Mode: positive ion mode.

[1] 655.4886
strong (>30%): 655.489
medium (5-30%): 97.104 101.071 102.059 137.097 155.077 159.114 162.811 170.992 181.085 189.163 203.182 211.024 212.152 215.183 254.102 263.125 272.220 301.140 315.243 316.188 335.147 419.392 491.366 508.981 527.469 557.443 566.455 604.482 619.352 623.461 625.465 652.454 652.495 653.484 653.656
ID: Ion formula probably C39H68NaO6+. This ion alone may not settle the call. Retention time: 12.1 min.

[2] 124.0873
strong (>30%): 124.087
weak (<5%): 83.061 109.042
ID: Ion formula probably C6H10N3+. A better scan would help confirm this. Retention time: 12.1 min.

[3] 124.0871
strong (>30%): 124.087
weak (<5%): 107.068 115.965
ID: Composition C6H10N3+; not identified further. A better scan would help confirm this. Retention time: 12.1 min.

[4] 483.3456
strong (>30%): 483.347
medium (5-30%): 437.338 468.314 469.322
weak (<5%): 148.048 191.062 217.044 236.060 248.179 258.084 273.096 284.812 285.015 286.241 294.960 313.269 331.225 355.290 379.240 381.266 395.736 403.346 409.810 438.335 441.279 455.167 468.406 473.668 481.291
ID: Ion formula probably C31H47O4+. A better scan would help confirm this. Retention time: 12.1 min.

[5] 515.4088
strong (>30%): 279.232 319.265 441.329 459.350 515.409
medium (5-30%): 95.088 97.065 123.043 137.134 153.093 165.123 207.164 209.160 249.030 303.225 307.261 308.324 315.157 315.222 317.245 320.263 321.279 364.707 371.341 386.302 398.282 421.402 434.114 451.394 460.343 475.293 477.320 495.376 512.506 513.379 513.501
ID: Ion formula probably C33H55O4+. Confidence 0.59. Retention time: 12.2 min.
Assigned peaks: 515.409 precursor | 459.350 C29H47O4+ loss of C4H8 | 451.394 C32H51O+ loss of CH2O2 + H2O | 321.279 C21H37O2+ loss of C12H18O2 | 319.265 C21H35O2+ loss of C12H20O2 | 307.261 C20H35O2+ | 279.232 C18H31O2+ | 123.043 C7H7O2+ | 97.065 C6H9O+

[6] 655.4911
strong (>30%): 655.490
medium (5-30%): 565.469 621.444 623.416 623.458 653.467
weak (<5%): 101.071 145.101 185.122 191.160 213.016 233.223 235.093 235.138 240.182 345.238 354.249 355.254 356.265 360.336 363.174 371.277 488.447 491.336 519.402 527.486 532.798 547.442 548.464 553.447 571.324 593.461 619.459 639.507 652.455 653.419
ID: Ion formula probably C39H68NaO6+. This ion alone may not settle the call. Retention time: 12.2 min.

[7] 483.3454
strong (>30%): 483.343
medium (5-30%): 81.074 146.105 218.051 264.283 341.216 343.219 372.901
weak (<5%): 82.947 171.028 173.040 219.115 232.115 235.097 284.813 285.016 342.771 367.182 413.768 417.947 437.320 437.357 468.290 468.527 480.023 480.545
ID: Ion formula probably C31H47O4+. A better scan would help confirm this. Retention time: 12.2 min.

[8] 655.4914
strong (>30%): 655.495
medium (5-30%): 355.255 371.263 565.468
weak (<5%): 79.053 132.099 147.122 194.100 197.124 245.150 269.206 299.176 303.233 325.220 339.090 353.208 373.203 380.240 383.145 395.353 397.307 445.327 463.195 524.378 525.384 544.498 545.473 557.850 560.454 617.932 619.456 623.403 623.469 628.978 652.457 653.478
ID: Ion formula probably C39H68NaO6+. This ion alone may not settle the call. Retention time: 12.2 min.

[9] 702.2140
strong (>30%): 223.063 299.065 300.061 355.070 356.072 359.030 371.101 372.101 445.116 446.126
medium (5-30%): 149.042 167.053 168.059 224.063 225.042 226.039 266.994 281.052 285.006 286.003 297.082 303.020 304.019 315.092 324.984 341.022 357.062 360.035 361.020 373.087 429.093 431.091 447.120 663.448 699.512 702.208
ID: Reads as siloxane background ion. Confidence 0.95. Retention time: 12.2 min.

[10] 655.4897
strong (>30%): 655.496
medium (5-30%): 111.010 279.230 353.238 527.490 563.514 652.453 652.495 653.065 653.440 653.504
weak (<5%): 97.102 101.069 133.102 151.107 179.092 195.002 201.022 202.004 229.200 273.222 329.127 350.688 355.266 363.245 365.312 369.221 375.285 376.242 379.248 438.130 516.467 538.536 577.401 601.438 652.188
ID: Ion formula probably C39H68NaO6+. This ion alone may not settle the call. Retention time: 12.2 min.

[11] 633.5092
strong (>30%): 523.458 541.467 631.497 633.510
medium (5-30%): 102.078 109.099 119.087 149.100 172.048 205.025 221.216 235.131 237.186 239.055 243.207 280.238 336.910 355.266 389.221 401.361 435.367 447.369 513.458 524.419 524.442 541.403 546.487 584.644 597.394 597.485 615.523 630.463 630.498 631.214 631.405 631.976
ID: Ion formula probably C39H69O6+. A better scan would help confirm this. Retention time: 12.2 min.

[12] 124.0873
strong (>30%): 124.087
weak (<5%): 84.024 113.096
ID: Ion formula probably C6H10N3+. A better scan would help confirm this. Retention time: 12.2 min.

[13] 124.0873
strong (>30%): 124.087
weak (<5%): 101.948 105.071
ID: Ion formula probably C6H10N3+. A better scan would help confirm this. Retention time: 12.2 min.

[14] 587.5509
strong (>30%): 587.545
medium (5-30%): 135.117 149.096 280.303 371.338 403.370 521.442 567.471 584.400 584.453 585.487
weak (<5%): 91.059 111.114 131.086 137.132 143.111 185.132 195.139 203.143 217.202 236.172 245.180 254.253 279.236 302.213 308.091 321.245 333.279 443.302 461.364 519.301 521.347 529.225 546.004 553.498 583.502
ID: Small ions: 137.132 C10H17+, 135.117 C10H15+, 131.086 C10H11+. No confident formula. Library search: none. Retention time: 12.3 min.

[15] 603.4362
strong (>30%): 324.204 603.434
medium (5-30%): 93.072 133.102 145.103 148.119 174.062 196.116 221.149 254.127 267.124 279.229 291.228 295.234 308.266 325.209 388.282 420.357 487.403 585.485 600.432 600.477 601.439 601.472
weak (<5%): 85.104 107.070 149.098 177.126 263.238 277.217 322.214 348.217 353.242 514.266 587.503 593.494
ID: Ion formula probably C33H64O7P+. This ion alone may not settle the call. Retention time: 12.3 min.

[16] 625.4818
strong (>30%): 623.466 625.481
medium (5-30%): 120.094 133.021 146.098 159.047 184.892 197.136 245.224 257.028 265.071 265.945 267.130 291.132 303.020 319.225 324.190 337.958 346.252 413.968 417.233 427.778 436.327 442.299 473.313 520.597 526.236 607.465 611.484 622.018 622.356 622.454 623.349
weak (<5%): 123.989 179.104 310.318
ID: Ion formula probably C38H66NaO5+. This ion alone may not settle the call. Retention time: 12.3 min.

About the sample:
Organism or sample type: Mus musculus
Instrument: maXis
This injection: time: 11 months; extract: ethanol-water (9:1); method: reverse phase C18, ESI positive, maXis Impact HD; treatment: high-fat diet; antibiotics: none; strain: C57Bl/6; material: feces; health: Colon, NASH, obese
Dataset: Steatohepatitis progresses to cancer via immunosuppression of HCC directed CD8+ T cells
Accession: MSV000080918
